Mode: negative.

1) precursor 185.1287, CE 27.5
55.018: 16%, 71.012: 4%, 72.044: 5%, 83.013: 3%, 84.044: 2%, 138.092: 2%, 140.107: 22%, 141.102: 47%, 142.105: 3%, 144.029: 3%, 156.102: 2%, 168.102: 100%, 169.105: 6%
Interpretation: Neutral losses: NH3 to 168.102, CH3NO to 140.107.

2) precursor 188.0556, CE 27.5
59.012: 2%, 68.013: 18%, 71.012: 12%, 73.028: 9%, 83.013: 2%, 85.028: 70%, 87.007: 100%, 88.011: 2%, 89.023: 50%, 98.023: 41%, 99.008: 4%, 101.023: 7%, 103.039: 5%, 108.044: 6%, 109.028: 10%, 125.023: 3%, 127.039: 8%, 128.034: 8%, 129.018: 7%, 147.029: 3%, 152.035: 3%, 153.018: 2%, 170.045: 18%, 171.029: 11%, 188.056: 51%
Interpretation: Neutral losses: NH3 to 171.029, H2O to 170.045.

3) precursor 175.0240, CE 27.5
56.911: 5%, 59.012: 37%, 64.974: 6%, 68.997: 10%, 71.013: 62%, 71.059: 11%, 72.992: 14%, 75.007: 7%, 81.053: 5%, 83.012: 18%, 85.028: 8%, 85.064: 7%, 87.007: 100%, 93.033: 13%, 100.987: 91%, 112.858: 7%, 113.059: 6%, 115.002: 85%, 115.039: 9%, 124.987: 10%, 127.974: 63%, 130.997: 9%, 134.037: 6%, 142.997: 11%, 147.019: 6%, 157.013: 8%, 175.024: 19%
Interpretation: The ion at 87.007 would be the monomer if this is a proton-bound dimer. Neutral losses: CH4O to 142.997, C2H4O2 to 115.002.

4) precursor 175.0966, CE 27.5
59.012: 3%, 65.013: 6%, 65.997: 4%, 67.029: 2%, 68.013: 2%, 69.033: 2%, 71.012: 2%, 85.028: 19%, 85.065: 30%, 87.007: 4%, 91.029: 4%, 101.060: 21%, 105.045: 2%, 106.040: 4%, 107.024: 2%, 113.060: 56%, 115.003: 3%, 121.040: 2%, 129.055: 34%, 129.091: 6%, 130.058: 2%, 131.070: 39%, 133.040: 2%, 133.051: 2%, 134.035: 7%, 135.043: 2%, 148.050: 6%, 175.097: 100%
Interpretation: Neutral losses: CH2O2 to 129.091, C2H6O to 129.055.

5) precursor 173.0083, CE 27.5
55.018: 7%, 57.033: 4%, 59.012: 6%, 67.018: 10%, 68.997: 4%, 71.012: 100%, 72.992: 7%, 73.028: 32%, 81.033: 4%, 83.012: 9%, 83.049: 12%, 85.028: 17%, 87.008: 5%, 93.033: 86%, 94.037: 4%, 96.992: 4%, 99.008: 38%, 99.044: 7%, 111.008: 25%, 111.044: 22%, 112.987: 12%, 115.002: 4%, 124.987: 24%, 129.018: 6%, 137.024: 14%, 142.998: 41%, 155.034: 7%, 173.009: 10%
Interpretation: Ion formula C6H5O6-; adduct and structure open.

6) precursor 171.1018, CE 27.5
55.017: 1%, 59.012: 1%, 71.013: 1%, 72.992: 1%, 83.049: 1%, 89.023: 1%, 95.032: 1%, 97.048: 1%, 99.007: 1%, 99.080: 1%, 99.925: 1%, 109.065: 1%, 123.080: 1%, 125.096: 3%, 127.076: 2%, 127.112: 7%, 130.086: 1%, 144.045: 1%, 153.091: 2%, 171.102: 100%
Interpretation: Neutral losses: H2O to 153.091, CO2 to 127.112, CH2O2 to 125.096.

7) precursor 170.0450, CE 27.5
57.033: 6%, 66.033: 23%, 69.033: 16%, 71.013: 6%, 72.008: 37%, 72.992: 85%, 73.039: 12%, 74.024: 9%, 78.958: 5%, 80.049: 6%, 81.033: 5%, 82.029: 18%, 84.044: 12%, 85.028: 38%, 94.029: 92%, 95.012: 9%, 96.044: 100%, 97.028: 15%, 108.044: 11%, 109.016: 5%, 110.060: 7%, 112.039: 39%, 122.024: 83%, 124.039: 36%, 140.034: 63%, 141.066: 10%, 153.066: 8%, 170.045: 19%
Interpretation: Neutral losses: CH2O to 140.034, CH2O2 to 124.039, C2H2O3 to 96.044, C3H2O3 to 84.044.

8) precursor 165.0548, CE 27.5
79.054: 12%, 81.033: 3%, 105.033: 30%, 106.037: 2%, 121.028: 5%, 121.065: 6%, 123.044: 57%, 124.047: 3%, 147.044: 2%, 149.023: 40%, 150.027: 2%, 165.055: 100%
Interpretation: Neutral losses: C2H2O to 123.044, CO2 to 121.065, C2H4O2 to 105.033, C3H2O3 to 79.054.

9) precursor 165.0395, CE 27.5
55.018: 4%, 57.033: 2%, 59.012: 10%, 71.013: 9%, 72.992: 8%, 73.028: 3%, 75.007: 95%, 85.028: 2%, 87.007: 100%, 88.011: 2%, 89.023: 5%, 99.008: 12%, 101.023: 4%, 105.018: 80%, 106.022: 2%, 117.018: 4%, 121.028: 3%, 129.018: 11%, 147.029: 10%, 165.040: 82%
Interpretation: Neutral losses: H2O to 147.029, 2 H2O to 129.018, C2H4O2 to 105.018.

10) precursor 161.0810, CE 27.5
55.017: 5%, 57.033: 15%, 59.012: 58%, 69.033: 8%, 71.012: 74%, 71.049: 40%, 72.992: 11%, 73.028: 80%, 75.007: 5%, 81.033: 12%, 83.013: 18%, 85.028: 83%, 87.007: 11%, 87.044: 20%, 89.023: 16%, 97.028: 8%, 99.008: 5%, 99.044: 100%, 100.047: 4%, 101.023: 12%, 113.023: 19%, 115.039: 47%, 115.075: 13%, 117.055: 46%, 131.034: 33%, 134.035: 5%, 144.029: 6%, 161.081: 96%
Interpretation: Neutral losses: CH2O2 to 115.075, C2H6O to 115.039.

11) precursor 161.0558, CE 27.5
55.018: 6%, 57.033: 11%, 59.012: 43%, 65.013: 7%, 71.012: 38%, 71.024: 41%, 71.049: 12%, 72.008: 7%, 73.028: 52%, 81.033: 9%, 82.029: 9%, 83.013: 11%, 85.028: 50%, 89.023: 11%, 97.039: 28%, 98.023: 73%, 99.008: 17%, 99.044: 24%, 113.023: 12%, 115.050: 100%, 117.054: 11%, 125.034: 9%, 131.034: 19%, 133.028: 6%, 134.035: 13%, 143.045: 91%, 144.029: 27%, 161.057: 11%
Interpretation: Neutral losses: NH3 to 144.029, H2O to 143.045, CH2O2 to 115.050, CH2O2 + H2O to 97.039.

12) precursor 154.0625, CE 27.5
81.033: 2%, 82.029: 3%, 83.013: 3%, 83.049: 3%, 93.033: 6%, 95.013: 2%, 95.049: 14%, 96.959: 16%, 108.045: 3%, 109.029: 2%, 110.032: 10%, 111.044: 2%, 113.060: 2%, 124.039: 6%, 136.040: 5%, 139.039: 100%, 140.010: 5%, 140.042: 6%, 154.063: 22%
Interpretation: Formula candidates: C6H8N3O2- 0.27.

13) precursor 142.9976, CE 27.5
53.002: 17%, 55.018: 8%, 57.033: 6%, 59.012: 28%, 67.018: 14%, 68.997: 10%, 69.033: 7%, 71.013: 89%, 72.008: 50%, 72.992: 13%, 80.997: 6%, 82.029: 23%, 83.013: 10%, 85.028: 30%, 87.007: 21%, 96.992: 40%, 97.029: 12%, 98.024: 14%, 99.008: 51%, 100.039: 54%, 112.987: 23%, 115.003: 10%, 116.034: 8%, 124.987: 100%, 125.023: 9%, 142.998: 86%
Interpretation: Neutral losses: H2O to 124.987, CH2O to 112.987, CO2 to 99.008, CH2O2 to 96.992.

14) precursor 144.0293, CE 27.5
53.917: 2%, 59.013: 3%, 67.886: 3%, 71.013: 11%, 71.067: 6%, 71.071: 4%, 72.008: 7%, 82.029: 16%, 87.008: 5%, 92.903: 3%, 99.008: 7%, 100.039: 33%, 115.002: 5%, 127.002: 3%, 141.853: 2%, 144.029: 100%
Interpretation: Neutral losses: CO2 to 100.039, CH3NO to 99.008.

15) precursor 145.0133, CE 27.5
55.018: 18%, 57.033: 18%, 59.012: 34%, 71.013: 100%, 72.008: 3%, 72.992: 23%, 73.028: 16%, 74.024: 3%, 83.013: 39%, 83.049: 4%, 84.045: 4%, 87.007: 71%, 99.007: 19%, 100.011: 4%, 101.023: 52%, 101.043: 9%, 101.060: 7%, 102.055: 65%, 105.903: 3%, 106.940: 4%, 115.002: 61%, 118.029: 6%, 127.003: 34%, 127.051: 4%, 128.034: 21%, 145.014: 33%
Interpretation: Neutral losses: CH2O to 115.002, CO2 to 101.023, C2H2O3 to 71.013, C3H2O3 to 59.012.

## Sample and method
Source given for the study: Hemerocallis fulva
MS platform: Q Exactive
Study: Reference metabolome of Hemerocallis fulva, several tissues, redundant spectra removed
